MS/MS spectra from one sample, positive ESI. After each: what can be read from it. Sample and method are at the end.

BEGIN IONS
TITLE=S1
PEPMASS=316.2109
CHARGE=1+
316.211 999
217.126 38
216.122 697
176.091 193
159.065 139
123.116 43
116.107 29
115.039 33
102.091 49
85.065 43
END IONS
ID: Tentatively COC(=O)CCC(=O)OCCN1C(C)(C)CC(O)CC1(C)C (C16H29NO5, [M+H]+). Confidence 0.66. Retention time: 0.8 min.
Candidates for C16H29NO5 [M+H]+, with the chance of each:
- 0.66 COC(=O)CCC(=O)OCCN1C(C)(C)CC(O)CC1(C)C
- 0.06 C=C(CC(=O)OC)OOCCN1C(C)(C)CC(O)CC1(C)C
- 0.03 COC(=O)CCC(=O)OCCN1C(C)(C)CCC(O)C1(C)C
- 0.25 none of these
Peak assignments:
- 85.065 C5H9O+
- 102.091 C5H12NO+
- 115.039 C5H7O3+
- 116.107 C6H14NO+
- 123.116 C9H15+
- 159.065 C7H11O4+
- 176.091 C7H14NO4+
- 216.122 C10H18NO4+
- 316.211 C16H30NO5+ precursor

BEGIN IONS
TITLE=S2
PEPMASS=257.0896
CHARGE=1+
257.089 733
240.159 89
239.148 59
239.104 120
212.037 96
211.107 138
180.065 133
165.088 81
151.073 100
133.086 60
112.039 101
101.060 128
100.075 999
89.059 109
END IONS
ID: Low-mass fragments fit 133.086 C6H13O3+, 112.039 C5H6NO2+, 101.060 C5H9O2+, 100.075 C5H10NO+, 89.059 C4H9O2+. Retention time: 0.8 min.

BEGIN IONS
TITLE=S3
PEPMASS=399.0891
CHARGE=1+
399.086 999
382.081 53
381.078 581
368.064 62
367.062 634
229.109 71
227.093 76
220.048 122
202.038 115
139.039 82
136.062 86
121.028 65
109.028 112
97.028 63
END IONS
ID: C15H20NaO11+; most likely C15H20O11 as [M+Na]+. No structure assigned. This ion alone may not settle the call. Confidence 0.72. Retention time: 0.7 min.
Peak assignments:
- 97.028 C5H5O2+
- 109.028 C6H5O2+
- 121.028 C7H5O2+
- 139.039 C7H7O3+
- 367.062 C14H16NaO10+
- 381.078 C15H18NaO10+
- 399.086 C15H20NaO11+ precursor

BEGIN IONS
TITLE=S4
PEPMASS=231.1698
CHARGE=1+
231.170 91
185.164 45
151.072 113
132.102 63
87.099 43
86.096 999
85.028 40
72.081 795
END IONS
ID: C11H23N2O3+; most likely C11H22N2O3 as [M+H]+. No structure assigned. Confidence 1.00. Retention time: 0.8 min.
Candidates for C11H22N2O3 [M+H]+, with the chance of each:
- 0.14 Valylleucine, CC(C)CC(NC(=O)C(N)C(C)C)C(=O)O
- 0.06 ValylIsoleucine, CCC(C)C(NC(=O)C(N)C(C)C)C(=O)O
- 0.80 none of these
Peak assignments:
- 72.081 C4H10N+
- 85.028 C4H5O2+
- 86.096 C5H12N+
- 132.102 C6H14NO2+
- 185.164 C10H21N2O+
- 231.170 C11H23N2O3+ precursor

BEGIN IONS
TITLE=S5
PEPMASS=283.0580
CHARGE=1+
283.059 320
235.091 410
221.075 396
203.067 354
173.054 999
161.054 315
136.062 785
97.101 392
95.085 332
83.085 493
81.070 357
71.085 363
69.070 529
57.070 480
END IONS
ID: Ion formula probably C14H12NaO5+. This ion alone may not settle the call. Retention time: 0.7 min.

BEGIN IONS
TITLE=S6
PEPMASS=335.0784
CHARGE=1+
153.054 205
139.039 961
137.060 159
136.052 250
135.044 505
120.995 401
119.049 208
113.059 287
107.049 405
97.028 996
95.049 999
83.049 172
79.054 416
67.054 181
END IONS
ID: Ranked ion formulas (unconfirmed): C13H19O8S+ (score 0.89, explains 97%); C16H16ClN2O4+ (score 0.08, explains 94%). If right, neutral C13H18O8S, [M+H]+. If C13H19O8S+: peaks explained: 153.054 C8H9O3+, 139.039 C7H7O3+, 137.060 C8H9O2+, 135.044 C8H7O2+, 120.995 C3H5O3S+, 119.049 C8H7O+, 113.059 C6H9O2+, 107.049 C7H7O+, 97.028 C5H5O2+, 95.049 C6H7O+, 83.049 C5H7O+, 79.054 C6H7+, 67.054 C5H7+. Retention time: 0.8 min.

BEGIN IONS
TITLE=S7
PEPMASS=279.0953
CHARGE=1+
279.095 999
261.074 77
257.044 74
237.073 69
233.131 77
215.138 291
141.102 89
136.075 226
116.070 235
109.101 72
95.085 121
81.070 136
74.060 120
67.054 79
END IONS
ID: Low-mass fragments fit 141.102 C7H13N2O+, 136.075 C8H10NO+, 116.070 C5H10NO2+, 95.085 C7H11+, 81.070 C6H9+, 74.060 C3H8NO+, 67.054 C5H7+. Commonly read as 136.075 (tyrosine immonium), though other structures fit. Retention time: 0.7 min.

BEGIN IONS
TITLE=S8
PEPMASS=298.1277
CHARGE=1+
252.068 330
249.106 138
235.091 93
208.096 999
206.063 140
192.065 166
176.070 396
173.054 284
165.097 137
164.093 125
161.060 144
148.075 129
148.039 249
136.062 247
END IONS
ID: Ion formula probably C14H20NO6+. Confidence 0.79. Retention time: 0.8 min.
Candidates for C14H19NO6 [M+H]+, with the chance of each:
- 0.11 Triticone E, CCC=C1C=CC(=O)C(O)C12C(=O)N(OC)C(C)(O)C2O
- 0.89 none of these
Peak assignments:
- 148.039 C8H6NO2+
- 148.075 C9H10NO+
- 161.060 C10H9O2+
- 176.070 C10H10NO2+
- 192.065 C10H10NO3+
- 208.096 C11H14NO3+

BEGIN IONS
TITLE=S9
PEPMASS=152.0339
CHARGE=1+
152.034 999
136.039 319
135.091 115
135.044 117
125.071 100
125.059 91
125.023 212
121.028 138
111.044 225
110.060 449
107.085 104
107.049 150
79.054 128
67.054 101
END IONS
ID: Neutral losses: HCN to 125.023. Low-mass fragments fit 125.023 C6H5O3+. Retention time: 0.8 min.

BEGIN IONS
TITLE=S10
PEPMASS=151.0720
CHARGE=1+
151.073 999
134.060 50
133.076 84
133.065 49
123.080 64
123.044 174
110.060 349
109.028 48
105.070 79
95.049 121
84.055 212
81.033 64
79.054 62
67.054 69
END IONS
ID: Low-mass fragments fit 110.060 C6H8NO+, 95.049 C6H7O+, 84.055 C3H6N3+, 81.033 C5H5O+, 79.054 C6H7+, 67.054 C5H7+. Retention time: 0.8 min.

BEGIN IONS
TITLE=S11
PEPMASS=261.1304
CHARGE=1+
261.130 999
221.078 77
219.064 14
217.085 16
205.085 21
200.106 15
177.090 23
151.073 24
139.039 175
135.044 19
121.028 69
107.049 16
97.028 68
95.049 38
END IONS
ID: Ion formula probably C10H22NaO6+. This ion alone may not settle the call. Retention time: 0.8 min.

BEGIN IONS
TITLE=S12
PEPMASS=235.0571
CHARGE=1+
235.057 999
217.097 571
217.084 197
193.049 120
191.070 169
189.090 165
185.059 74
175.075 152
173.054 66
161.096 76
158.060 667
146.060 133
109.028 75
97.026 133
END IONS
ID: Composition C10H12NaO5+; not identified further. This ion alone may not settle the call. Retention time: 0.8 min.

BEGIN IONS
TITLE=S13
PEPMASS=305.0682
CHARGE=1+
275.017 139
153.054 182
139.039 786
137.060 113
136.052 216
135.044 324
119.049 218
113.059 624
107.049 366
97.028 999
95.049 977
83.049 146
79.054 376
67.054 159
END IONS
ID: Ranked ion formulas (unconfirmed): C12H17O7S+ (score 0.87, explains 96%). If right, neutral C12H16O7S, [M+H]+. If C12H17O7S+: fragments: 153.054 C8H9O3+, 139.039 C7H7O3+, 137.060 C8H9O2+, 135.044 C8H7O2+, 119.049 C8H7O+, 113.059 C6H9O2+, 107.049 C7H7O+, 97.028 C5H5O2+, 95.049 C6H7O+, 83.049 C5H7O+, 79.054 C6H7+, 67.054 C5H7+. Retention time: 0.8 min.

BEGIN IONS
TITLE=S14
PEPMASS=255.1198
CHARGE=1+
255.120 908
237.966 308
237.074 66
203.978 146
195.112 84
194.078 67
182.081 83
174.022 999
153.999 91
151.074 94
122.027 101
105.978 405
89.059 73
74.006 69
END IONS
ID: Composition C11H20NaO5+; not identified further. This ion alone may not settle the call. Some main peaks are unassigned, so the spectrum may be mixed. Retention time: 0.7 min.

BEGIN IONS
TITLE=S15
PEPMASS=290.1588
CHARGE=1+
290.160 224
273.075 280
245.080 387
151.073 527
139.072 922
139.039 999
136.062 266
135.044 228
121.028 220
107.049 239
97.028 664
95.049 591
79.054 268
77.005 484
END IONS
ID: Ion formula probably C13H24NO6+. This spectrum alone may not be enough to confirm it. Confidence 0.52. Retention time: 0.8 min.
Peak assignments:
- 79.054 C6H7+
- 95.049 C6H7O+
- 97.028 C5H5O2+
- 107.049 C7H7O+
- 121.028 C7H5O2+
- 135.044 C8H7O2+
- 139.039 C7H7O3+
- 290.160 C13H24NO6+ precursor

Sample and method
MS platform: Q Exactive
Method: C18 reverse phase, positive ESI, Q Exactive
Run type: pooled QC
Dataset: Chemical and Genetic Fungal Diversity
Tags: LCMS, ALTERNARIA
